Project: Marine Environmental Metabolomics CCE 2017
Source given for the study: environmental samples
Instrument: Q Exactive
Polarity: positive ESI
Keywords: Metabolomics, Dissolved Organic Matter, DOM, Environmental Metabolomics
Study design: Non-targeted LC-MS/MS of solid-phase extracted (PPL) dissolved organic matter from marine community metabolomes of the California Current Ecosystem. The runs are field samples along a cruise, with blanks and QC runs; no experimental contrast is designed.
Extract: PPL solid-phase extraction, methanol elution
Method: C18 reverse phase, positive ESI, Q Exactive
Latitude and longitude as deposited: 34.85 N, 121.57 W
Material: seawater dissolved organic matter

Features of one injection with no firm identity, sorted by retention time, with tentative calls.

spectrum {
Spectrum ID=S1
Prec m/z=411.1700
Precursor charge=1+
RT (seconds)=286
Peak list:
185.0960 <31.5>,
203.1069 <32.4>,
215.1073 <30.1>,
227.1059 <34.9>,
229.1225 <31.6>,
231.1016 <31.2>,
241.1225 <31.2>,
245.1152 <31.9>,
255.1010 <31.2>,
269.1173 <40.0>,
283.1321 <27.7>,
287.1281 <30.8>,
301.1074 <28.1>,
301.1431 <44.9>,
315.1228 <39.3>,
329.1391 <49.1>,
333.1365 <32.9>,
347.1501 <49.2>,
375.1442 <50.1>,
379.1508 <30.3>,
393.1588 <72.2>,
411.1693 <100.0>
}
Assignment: Reads as calcium adduct ion (CaC16H34NO6Cl+).

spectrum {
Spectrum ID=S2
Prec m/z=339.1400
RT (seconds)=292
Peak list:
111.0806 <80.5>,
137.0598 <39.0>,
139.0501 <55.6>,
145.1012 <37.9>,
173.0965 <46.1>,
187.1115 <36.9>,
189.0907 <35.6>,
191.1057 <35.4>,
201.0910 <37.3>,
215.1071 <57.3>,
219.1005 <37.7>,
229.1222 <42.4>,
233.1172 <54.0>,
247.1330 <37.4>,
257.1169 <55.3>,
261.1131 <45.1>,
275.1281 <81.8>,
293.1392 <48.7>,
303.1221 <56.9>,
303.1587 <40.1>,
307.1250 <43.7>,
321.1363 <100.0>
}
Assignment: Reads as calcium adduct ion (CaC17H28O2Cl+).

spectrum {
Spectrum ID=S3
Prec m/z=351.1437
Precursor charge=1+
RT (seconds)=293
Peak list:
145.1013 <18.5> [C11H13+],
157.1011 <25.1> [C12H13+],
171.1168 <23.6> [C13H15+],
185.0961 <20.9> [C13H13O+],
199.1119 <25.1> [C14H15O+],
213.0910 <19.0> [C14H13O2+],
217.1219 <21.8> [C14H17O2+],
227.1067 <25.7> [C15H15O2+],
231.1005 <18.7>,
241.1226 <26.6> [C16H17O2+],
243.1377 <19.2> [C16H19O2+],
245.1161 <30.7>,
259.1333 <25.4> [C16H19O3+ (loss of C2H4O4)],
269.1182 <20.5> [C17H17O3+ (loss of CH6O4)],
273.1130 <26.2> [C16H17O4+ (loss of C2H6O3)],
287.1279 <52.8> [C17H19O4+ (loss of CH2O2 + H2O)],
287.1640 <20.8>,
305.1390 <37.9> [C17H21O5+ (loss of CH2O2)],
315.1223 <30.6> [C18H19O5+ (loss of 2 H2O)],
319.1259 <21.2>,
333.1348 <61.3>,
351.1434 <100.0> [C18H23O7+ (precursor)]
}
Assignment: C18H23O7+; most likely C18H22O7 as [M+H]+. No structure assigned.

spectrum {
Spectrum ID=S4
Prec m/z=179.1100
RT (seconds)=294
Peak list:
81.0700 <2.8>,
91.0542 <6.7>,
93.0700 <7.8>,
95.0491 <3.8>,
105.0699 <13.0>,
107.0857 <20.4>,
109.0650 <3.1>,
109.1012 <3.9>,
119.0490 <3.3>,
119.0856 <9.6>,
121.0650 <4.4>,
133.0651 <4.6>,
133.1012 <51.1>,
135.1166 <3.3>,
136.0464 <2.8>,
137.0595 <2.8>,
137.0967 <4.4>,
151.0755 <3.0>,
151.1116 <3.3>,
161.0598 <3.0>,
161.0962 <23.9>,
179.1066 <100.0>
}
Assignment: No confident formula. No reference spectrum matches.

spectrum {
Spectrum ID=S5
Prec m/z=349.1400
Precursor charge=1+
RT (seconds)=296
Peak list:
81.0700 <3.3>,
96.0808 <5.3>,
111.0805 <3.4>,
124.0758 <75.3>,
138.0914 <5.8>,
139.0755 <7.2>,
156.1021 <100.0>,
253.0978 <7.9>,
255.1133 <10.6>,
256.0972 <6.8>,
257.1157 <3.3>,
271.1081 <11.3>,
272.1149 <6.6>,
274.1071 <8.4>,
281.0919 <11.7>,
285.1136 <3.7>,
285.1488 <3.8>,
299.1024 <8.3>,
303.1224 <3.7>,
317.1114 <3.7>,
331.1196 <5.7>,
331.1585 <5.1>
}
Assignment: Fragments with one fitting formula: 156.1021 C8H14NO2+, 139.0755 C8H11O2+, 138.0914 C8H12NO+, 124.0758 C7H10NO+, 96.0808 C6H10N+. Ranked ion formulas (unconfirmed): C17H21N2O6+, score 0.17. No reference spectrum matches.

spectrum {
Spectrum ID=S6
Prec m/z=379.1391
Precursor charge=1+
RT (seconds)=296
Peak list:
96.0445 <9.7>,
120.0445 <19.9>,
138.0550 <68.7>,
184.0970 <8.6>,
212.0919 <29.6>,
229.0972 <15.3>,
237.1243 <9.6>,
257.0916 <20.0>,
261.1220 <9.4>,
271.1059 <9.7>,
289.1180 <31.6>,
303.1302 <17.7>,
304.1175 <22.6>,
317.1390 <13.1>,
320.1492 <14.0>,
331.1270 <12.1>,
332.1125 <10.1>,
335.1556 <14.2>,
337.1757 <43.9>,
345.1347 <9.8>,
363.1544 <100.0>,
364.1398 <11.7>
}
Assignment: Ion formula probably C19H23O8+. This scan alone may not settle the call. Much of the strong signal is not assigned to this ion.

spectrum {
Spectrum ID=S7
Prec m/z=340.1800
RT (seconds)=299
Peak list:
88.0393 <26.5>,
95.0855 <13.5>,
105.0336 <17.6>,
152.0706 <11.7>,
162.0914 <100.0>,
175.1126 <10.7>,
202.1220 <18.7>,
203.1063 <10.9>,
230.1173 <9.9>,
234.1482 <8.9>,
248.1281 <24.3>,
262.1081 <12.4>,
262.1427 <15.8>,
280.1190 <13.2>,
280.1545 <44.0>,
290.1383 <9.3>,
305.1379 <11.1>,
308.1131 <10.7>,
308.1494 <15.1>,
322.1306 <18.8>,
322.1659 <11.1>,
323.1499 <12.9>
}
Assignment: Reads as calcium adduct ion (CaC17H29N2ONa+).

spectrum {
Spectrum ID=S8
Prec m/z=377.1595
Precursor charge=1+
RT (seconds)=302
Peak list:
185.0964 <43.8> [C13H13O+],
213.0920 <39.3> [C14H13O2+],
227.1061 <55.0> [C15H15O2+],
241.1217 <51.2> [C16H17O2+],
255.1017 <50.9> [C16H15O3+],
255.1379 <45.8> [C17H19O2+],
269.1171 <53.0> [C17H17O3+],
273.1111 <43.2>,
287.1281 <66.0> [C17H19O4+ (loss of C3H6O3)],
295.0945 <39.2>,
297.1481 <49.6> [C19H21O3+ (loss of CH4O4)],
301.1079 <40.3> [C17H17O5+ (loss of C3H8O2)],
315.1227 <69.5> [C18H19O5+ (loss of C2H6O2)],
315.1594 <76.5> [C19H23O4+ (loss of CH2O3)],
319.1212 <44.2>,
333.1341 <67.9> [C18H21O6+ (loss of C2H4O)],
343.1200 <46.5>,
343.1541 <56.7>,
347.1207 <57.4>,
347.1604 <41.1>,
361.1234 <77.3>,
361.1708 <100.0>
}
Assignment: Ion formula C20H25O7+; adduct and structure open.
